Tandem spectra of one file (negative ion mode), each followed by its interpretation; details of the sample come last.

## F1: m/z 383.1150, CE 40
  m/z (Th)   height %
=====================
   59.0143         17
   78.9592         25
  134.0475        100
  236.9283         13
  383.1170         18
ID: Likely S-adenosylhomocysteine, Nc1ncnc2c1ncn2C1OC(CSCCC(N)C(=O)O)C(O)C1O (C14H20N6O5S, [M-H]-). Likely class: 5'-deoxyribonucleosides. RT 5.0 min.
Structure candidates for C14H20N6O5S [M-H]-, most likely first: S-adenosylhomocysteine, Nc1ncnc2c1ncn2C1OC(CSCCC(N)C(=O)O)C(O)C1O (78%); none of these (22%)

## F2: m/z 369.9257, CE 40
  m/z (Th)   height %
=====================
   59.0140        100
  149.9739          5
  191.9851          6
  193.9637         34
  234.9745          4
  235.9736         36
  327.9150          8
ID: Likely inorganic or metal-containing ion. RT 5.1 min.

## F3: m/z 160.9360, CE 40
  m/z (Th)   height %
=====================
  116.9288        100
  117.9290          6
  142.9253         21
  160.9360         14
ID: Likely inorganic or metal-containing ion. RT 5.1 min.

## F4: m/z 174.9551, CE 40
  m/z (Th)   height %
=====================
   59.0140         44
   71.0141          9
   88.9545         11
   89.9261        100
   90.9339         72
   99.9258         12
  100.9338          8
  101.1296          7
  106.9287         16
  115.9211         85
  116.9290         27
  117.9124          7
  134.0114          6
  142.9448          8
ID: Likely inorganic or metal-containing ion. RT 5.0 min.

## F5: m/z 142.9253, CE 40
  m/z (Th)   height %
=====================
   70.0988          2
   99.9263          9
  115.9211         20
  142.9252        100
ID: Ion formula probably C3BrN2-. A better scan would help confirm this. RT 5.1 min.

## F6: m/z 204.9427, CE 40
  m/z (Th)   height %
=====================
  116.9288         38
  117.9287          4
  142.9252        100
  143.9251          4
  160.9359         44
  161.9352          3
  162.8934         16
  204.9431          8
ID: Likely inorganic or metal-containing ion. RT 5.2 min.

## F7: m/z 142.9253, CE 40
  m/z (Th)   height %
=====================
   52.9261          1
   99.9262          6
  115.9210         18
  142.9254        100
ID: Ion formula probably C3BrN2-. A better scan would help confirm this. RT 5.3 min.

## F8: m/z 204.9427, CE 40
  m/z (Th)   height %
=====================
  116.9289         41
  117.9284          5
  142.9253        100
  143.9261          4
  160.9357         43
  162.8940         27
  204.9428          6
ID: Likely inorganic or metal-containing ion. RT 5.1 min.

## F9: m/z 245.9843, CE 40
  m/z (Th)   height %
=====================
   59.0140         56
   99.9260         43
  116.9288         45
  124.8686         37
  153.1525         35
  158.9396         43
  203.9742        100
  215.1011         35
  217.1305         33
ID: Likely inorganic or metal-containing ion. RT 5.1 min.

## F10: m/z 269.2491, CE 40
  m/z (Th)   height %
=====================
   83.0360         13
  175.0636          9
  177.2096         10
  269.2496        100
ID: Ion formula C17H33O2-; adduct and structure open. RT 5.3 min.

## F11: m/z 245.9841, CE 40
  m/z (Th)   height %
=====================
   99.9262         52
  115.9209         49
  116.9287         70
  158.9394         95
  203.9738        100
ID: Likely inorganic or metal-containing ion. RT 5.3 min.

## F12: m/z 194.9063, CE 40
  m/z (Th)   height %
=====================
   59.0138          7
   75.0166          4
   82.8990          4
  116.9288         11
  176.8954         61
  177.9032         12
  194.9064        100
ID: Likely inorganic or metal-containing ion. RT 5.2 min.

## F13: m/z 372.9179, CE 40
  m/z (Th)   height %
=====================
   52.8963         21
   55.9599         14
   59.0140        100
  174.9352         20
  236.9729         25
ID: Likely inorganic or metal-containing ion. RT 5.2 min.

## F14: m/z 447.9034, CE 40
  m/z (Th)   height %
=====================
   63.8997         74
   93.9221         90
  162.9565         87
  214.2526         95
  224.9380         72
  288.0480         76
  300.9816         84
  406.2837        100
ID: Likely inorganic or metal-containing ion. RT 5.3 min.

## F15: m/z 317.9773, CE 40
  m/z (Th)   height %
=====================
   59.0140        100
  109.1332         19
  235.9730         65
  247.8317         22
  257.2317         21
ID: Reads as salt cluster ion (C6H11NO8PNaK-). A better scan would help confirm this. RT 5.2 min.

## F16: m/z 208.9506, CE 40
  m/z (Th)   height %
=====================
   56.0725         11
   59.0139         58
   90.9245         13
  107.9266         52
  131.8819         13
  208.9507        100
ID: Likely inorganic or metal-containing ion. RT 5.3 min.

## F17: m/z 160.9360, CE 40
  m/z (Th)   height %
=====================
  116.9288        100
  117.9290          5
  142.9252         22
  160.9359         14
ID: Likely inorganic or metal-containing ion. RT 5.2 min.

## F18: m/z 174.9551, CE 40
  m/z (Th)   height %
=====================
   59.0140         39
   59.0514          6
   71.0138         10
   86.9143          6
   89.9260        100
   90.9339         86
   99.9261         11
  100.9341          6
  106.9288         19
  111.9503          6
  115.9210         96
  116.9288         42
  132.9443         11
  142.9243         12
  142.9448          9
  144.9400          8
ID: Likely inorganic or metal-containing ion. RT 5.2 min.

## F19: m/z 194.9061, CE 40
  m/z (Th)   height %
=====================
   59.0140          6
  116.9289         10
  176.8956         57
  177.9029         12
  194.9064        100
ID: Likely inorganic or metal-containing ion. RT 5.0 min.

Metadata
Organism: Mus musculus
Acquired on: Thermo Q Exactive HF hybrid Orbitrap
Preparation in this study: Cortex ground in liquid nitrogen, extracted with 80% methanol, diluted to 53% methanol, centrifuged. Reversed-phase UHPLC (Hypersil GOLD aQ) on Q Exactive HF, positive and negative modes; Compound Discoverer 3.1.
Strain: FVB129 (wild-type control for FMR1)
Genotype: wild type
Material: anterior cingulate cortex
Sample: treatment: WT; chromatography: Reversed phase; Thermo Hypersil GOLD aQ (100 x 2.1mm,1.9um)
Project: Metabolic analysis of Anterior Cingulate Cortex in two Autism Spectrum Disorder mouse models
